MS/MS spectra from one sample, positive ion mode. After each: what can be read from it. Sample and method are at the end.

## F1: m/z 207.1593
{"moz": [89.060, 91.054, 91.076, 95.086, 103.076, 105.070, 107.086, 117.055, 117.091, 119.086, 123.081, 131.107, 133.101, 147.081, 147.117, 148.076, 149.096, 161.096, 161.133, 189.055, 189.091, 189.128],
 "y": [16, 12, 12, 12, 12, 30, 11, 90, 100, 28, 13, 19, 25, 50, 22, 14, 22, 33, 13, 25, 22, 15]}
Tentative composition C10H23O4+. Observed at 4.4 min.

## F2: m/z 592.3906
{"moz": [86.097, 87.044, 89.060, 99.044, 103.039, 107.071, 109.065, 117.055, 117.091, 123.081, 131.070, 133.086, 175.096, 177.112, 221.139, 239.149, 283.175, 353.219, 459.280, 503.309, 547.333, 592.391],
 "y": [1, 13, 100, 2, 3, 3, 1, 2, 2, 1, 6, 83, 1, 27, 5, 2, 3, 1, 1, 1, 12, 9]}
Likely formula C26H54O13 ([M+NH4]+, ion C26H58NO13+). (p = 0.77). Observed at 4.4 min.
Peak assignments: 87.044 = C4H7O2+; 89.060 = C4H9O2+; 131.070 = C6H11O3+; 133.086 = C6H13O3+; 177.112 = C8H17O4+; 221.139 = C10H21O5+; 547.333 = C24H51O13+ (C2H7N lost); 592.391 = precursor
Structure candidates for C26H54O13 [M+NH4]+, most likely first: CCOCCOCCOCCOCCOCCOCCOCCOCCOCCOCCOCCOCCO, p=0.43; OCCOCCOCCOCCOCCOCCCCOCCOCCOCCOCCOCCOCCO, p=0.05; none of these, p=0.52

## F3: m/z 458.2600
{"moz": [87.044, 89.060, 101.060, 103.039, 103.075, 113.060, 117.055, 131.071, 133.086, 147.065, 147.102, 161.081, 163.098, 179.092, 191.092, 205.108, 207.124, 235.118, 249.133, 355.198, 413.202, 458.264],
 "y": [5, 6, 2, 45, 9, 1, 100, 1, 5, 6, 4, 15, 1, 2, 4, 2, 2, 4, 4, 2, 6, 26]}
Tentatively COC(=O)CCOCCOCCOCCOCCOCCOCCOCC(=O)OC or a related isomer (C19H36O11, [M+NH4]+). (p = 0.51). Observed at 4.5 min.
Peak assignments: 87.044 = C4H7O2+; 89.060 = C4H9O2+; 103.039 = C4H7O3+; 103.075 = C5H11O2+; 117.055 = C5H9O3+; 133.086 = C6H13O3+; 147.065 = C6H11O4+; 161.081 = C7H13O4+; 191.092 = C8H15O5+; 413.202 = C17H33O11+ (C2H7N lost); 458.264 = precursor
Structure candidates, most likely first: COC(=O)CCOCCOCCOCCOCCOCCOCCOCC(=O)OC as [M+NH4]+, p=0.34; NOCCOCCOCCOCCOCCOCCOCCOCCOCCC(=O)O as [M+H]+, p=0.16; COC(=O)CCOCCOCCOCCOCCOCCOCCOCCC(=O)O as [M+NH4]+, p=0.03; none of these, p=0.47

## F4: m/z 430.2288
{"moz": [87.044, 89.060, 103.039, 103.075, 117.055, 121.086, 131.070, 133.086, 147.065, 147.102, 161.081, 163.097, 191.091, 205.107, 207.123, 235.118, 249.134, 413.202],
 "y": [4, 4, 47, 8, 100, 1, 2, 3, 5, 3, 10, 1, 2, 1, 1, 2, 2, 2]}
[M+NH4]+ of C17H32O11, probably COC(=O)COCCOCCOCCOCCOCCOCCOCC(=O)O. (p = 0.74). Observed at 4.5 min.
Peak assignments: 87.044 = C4H7O2+; 89.060 = C4H9O2+; 103.039 = C4H7O3+; 103.075 = C5H11O2+; 117.055 = C5H9O3+ (piece *CCOCC(=O)OC); 147.065 = C6H11O4+; 161.081 = C7H13O4+ (piece *CCOCCOCC(=O)OC)
Structure candidates for C17H32O11 [M+NH4]+, most likely first: COC(=O)COCCOCCOCCOCCOCCOCCOCC(=O)O, p=0.74; none of these, p=0.26

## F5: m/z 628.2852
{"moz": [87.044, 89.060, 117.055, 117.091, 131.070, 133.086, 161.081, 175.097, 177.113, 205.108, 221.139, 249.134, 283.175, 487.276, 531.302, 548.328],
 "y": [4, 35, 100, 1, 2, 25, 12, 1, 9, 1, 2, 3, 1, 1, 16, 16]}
Neutral losses: SO3 to 548.328. Fragments with one fitting formula: 161.081 C7H13O4+, 133.086 C6H13O3+, 117.055 C5H9O3+, 89.060 C4H9O2+. Observed at 4.5 min.

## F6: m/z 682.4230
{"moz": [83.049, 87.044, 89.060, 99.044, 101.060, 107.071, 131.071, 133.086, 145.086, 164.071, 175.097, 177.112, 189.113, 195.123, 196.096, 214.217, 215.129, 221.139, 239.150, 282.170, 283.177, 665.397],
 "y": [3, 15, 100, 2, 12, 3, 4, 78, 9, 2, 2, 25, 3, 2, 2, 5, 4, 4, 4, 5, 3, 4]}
Likely formula C29H60O16 ([M+NH4]+, ion C29H64NO16+). (p = 0.79). Observed at 4.5 min.
Peak assignments: 87.044 = C4H7O2+; 89.060 = C4H9O2+; 101.060 = C5H9O2+; 131.071 = C6H11O3+; 133.086 = C6H13O3+; 145.086 = C7H13O3+; 177.112 = C8H17O4+; 214.217 = C13H28NO+; 221.139 = C10H21O5+; 282.170 = C15H24NO4+; 665.397 = C29H61O16+ (NH3 lost)
Structure candidates for C29H60O16 [M+NH4]+, most likely first: OCCOCCOCCOCCOCCOCCOCCOCC(O)COCCOCCOCCOCCOCCOCCO (in silico), p=0.09; COC(O)COCCOCCOCCOCCOCCOCCOCCOCCOCCOCCOCCOCCOCCO, p=0.05; OCCOCCOCCOCCOCCOCCOCC(O)CC(O)COCCOCCOCCOCCOCCOCCO (in silico), p=0.03; none of these, p=0.83

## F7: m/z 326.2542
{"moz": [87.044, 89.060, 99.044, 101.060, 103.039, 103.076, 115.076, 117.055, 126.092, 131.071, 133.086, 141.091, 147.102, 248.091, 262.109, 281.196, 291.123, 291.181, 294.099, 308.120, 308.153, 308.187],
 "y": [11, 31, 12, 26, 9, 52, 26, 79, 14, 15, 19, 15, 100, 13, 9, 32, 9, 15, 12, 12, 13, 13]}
Tentative composition C15H36NO6+. The call may need more than this one scan. (p = 0.77). Observed at 4.5 min.
Peak assignments: 87.044 = C4H7O2+; 89.060 = C4H9O2+; 99.044 = C5H7O2+; 101.060 = C5H9O2+; 103.039 = C4H7O3+; 103.076 = C5H11O2+; 115.076 = C6H11O2+; 117.055 = C5H9O3+; 131.071 = C6H11O3+; 133.086 = C6H13O3+; 141.091 = C8H13O2+; 147.102 = C7H15O3+; 281.196 = C13H29O6+ (C2H7N lost)

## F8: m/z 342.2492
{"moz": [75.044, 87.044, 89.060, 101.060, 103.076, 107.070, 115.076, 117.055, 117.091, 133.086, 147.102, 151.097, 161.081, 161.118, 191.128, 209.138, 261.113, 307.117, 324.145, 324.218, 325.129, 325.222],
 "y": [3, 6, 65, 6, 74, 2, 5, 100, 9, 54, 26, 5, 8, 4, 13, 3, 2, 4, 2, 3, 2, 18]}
Likely formula C15H32O7 ([M+NH4]+, ion C15H36NO7+). Class: Organooxygen compounds. (p = 0.89). Observed at 4.5 min.
Peak assignments: 87.044 = C4H7O2+; 89.060 = C4H9O2+; 101.060 = C5H9O2+; 103.076 = C5H11O2+; 115.076 = C6H11O2+; 117.055 = C5H9O3+; 117.091 = C6H13O2+; 133.086 = C6H13O3+; 147.102 = C7H15O3+; 151.097 = C6H15O4+; 161.081 = C7H13O4+; 161.118 = C8H17O3+; 325.222 = C15H33O7+ (NH3 lost)

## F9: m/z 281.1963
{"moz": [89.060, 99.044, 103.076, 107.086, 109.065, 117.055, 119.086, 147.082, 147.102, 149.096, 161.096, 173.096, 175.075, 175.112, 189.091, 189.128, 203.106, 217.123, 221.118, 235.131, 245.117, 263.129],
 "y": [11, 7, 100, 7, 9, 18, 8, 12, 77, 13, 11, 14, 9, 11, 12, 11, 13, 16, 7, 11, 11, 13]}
Likely formula C13H28O6 ([M+H]+, ion C13H29O6+). (p = 0.88). Observed at 4.5 min.
Peak assignments: 89.060 = C4H9O2+; 99.044 = C5H7O2+; 103.076 = C5H11O2+; 107.086 = C8H11+; 109.065 = C7H9O+; 117.055 = C5H9O3+; 119.086 = C9H11+; 147.102 = C7H15O3+; 149.096 = C10H13O+

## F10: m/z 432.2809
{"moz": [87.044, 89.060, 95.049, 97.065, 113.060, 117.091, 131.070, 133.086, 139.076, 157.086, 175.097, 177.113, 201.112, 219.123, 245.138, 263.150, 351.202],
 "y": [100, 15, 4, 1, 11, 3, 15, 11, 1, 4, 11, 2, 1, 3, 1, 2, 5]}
[M+NH4]+ of C18H38O10, probably Nonaethylene glycol, OCCOCCOCCOCCOCCOCCOCCOCCOCCO. Class: Organooxygen compounds. (p = 0.79). Observed at 4.5 min.
Peak assignments: 87.044 = C4H7O2+; 89.060 = C4H9O2+ (piece *CCOCCO); 113.060 = C6H9O2+; 131.070 = C6H11O3+; 133.086 = C6H13O3+ (piece *CCOCCOCCO); 157.086 = C8H13O3+; 175.097 = C8H15O4+; 351.202 = C16H31O8+ (C2H11NO2 lost)
Structure candidates for C18H38O10 [M+NH4]+, most likely first: Nonaethylene glycol, OCCOCCOCCOCCOCCOCCOCCOCCOCCO, p=0.79; none of these, p=0.21

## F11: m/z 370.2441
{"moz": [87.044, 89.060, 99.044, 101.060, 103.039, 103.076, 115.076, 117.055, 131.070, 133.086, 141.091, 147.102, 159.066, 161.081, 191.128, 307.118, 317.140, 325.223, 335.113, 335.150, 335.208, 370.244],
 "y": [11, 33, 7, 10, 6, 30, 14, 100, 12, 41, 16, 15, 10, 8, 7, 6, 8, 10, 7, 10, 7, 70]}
Likely formula C16H32O8 ([M+NH4]+, ion C16H36NO8+). (p = 0.88). Observed at 4.6 min.
Peak assignments: 87.044 = C4H7O2+; 89.060 = C4H9O2+; 99.044 = C5H7O2+; 101.060 = C5H9O2+; 103.039 = C4H7O3+; 103.076 = C5H11O2+; 115.076 = C6H11O2+; 117.055 = C5H9O3+; 131.070 = C6H11O3+; 133.086 = C6H13O3+; 141.091 = C8H13O2+; 147.102 = C7H15O3+; 159.066 = C7H11O4+; 161.081 = C7H13O4+; 191.128 = C9H19O4+; 325.223 = C15H33O7+ (CH3NO lost); 335.208 = C16H31O7+ (H2O + NH3 lost); 370.244 = precursor
Structure candidates for C16H32O8 [M+NH4]+, most likely first: CCOC(=O)CCOCCOCCOCCOCCOCCOC, p=0.31; COC(=O)COCCOCCOCCOCCOCCOC(C)C, p=0.22; none of these, p=0.47

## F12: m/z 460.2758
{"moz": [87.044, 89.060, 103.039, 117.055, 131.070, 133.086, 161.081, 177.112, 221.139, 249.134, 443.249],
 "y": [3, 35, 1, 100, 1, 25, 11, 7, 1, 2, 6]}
[M+NH4]+ of C19H38O11, probably COC(=O)COCCOCCOCCOCCOCCOCCOCCOCCO. Class: Carboxylic acids and derivatives. (p = 0.74). Observed at 4.6 min.
Peak assignments: 89.060 = C4H9O2+ (piece *CCOCCO); 117.055 = C5H9O3+; 133.086 = C6H13O3+ (piece *CCOCCOCCO); 161.081 = C7H13O4+; 177.112 = C8H17O4+ (piece *CCOCCOCCOCCO); 443.249 = C19H39O11+ (NH3 lost)
Structure candidates for C19H38O11 [M+NH4]+, most likely first: COC(=O)COCCOCCOCCOCCOCCOCCOCCOCCO, p=0.74; O=C(O)CCOCCOCCOCCOCCOCCOCCOCCOCCO, p=0.05; none of these, p=0.21

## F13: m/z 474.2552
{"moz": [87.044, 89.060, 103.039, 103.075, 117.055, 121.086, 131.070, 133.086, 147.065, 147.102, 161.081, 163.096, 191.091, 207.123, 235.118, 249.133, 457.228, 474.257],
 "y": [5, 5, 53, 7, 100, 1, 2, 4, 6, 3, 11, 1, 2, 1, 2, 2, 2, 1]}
[M+NH4]+ of C19H36O12, probably COC(=O)COCCOCCOCCOCCOCCOCCOCCOCC(=O)O. (p = 0.72). Observed at 4.6 min.
Peak assignments: 87.044 = C4H7O2+; 89.060 = C4H9O2+; 103.039 = C4H7O3+; 103.075 = C5H11O2+; 117.055 = C5H9O3+ (piece *CCOCC(=O)OC); 133.086 = C6H13O3+; 147.065 = C6H11O4+; 161.081 = C7H13O4+ (piece *CCOCCOCC(=O)OC); 474.257 = precursor
Structure candidates for C19H36O12 [M+NH4]+, most likely first: COC(=O)COCCOCCOCCOCCOCCOCCOCCOCC(=O)O, p=0.72; none of these, p=0.28

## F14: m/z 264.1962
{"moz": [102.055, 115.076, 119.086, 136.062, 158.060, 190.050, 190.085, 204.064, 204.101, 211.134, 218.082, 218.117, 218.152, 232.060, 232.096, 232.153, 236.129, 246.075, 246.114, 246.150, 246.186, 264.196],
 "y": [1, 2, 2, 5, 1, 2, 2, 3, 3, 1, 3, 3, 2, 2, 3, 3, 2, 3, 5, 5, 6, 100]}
Likely formula C16H25NO2 ([M+H]+, ion C16H26NO2+). Observed at 4.7 min.

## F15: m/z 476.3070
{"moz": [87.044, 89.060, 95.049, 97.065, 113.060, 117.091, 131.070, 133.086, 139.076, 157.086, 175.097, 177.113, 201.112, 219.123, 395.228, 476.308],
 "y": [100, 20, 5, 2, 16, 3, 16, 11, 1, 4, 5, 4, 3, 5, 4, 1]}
[M+NH4]+ of C20H42O11, probably decaethylene glycol, OCCOCCOCCOCCOCCOCCOCCOCCOCCOCCO. Class: Organooxygen compounds. (p = 0.73). Observed at 4.7 min.
Peak assignments: 87.044 = C4H7O2+; 89.060 = C4H9O2+ (piece *CCOCCO); 95.049 = C6H7O+; 113.060 = C6H9O2+; 131.070 = C6H11O3+; 133.086 = C6H13O3+ (piece *CCOCCOCCO); 175.097 = C8H15O4+; 177.113 = C8H17O4+ (piece *CCOCCOCCOCCO); 219.123 = C10H19O5+; 395.228 = C18H35O9+ (C2H11NO2 lost); 476.308 = precursor
Structure candidates for C20H42O11 [M+NH4]+, most likely first: decaethylene glycol, OCCOCCOCCOCCOCCOCCOCCOCCOCCOCCO, p=0.73; COC(COCCOCCOCCOCCOCCOCCOCCOCCO)OC, p=0.03; none of these, p=0.24

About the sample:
Source given for the study: environmental samples
MS platform: Q Exactive
Preparation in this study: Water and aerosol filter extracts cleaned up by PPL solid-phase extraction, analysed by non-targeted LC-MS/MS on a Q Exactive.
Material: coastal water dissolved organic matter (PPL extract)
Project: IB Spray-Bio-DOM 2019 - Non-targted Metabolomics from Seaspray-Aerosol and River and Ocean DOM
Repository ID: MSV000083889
